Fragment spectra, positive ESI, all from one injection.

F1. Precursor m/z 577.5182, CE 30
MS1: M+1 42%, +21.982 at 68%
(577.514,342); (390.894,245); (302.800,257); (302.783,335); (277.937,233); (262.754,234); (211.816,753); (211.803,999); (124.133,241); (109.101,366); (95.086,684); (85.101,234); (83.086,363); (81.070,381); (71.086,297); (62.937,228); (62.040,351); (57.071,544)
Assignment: Ion formula probably C37H69O4+. Much of the strong signal is not assigned to this ion. Observed at 1106 s.

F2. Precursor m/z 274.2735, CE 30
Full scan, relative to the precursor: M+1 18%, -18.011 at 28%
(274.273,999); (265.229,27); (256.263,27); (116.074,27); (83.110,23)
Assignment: Ion formula probably C16H36NO2+. Observed at 1107 s.

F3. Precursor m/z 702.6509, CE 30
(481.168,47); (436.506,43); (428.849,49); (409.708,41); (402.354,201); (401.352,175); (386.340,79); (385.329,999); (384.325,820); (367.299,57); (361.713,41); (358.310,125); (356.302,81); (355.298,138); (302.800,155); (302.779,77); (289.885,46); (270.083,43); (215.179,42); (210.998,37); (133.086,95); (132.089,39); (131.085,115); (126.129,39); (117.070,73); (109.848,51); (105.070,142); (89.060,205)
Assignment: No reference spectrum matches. No formula scored well. The spectrum may be mixed. Observed at 1108 s.

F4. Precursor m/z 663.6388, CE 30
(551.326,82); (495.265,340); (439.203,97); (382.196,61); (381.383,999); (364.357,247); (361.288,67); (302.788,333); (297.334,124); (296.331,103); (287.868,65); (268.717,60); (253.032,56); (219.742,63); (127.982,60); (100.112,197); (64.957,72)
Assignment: Ion formula C42H83N2O3+; adduct and structure open. This ion alone may not settle the call. The spectrum may be mixed. Observed at 1108 s.

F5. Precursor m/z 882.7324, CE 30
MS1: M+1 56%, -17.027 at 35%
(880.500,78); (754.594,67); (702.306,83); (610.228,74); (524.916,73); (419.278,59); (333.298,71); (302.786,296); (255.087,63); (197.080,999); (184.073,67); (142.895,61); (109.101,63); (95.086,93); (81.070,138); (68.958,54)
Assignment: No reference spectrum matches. No formula scored well. Observed at 1109 s.

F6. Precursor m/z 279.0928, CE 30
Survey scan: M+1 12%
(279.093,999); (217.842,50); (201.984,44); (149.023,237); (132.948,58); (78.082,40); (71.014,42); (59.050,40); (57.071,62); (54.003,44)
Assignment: Ion formula probably C18H16OP+. The call may need more than this one scan. Observed at 1109 s.

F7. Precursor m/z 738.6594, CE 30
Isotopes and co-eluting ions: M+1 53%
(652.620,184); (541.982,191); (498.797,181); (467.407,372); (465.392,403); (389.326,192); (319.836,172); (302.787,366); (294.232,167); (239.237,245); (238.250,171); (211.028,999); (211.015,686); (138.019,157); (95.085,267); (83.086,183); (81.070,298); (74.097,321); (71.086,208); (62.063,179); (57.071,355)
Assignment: Ion formula probably C45H88NO6+. The call may need more than this one scan. Observed at 1109 s.

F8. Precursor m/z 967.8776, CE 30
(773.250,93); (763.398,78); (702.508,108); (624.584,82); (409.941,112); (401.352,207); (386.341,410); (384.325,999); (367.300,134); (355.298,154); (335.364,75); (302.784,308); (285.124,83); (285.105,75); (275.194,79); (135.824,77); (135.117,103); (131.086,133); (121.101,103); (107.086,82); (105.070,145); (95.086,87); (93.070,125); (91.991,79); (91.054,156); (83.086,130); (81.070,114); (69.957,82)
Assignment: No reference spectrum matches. No formula scored well. The spectrum may be mixed. Observed at 1110 s.

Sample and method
Mass spectrometer: Thermo Q Exactive HF-X Orbitrap
Preparation in this study: Cells treated 24 h, MTBE/methanol lipid extraction with SPLASH LIPIDOMIX internal standard; reversed phase C30 LC, Q Exactive HF-X, polarity switching, MS 200-1400 m/z.
Method: data-dependent MS2, positive mode
Run type: pooled QC
Sample metadata: material: Hep3B Cells; chromatography: Reversed phase; Thermo Accucore C30 (150 x 2.1mm,2.6um)
Study: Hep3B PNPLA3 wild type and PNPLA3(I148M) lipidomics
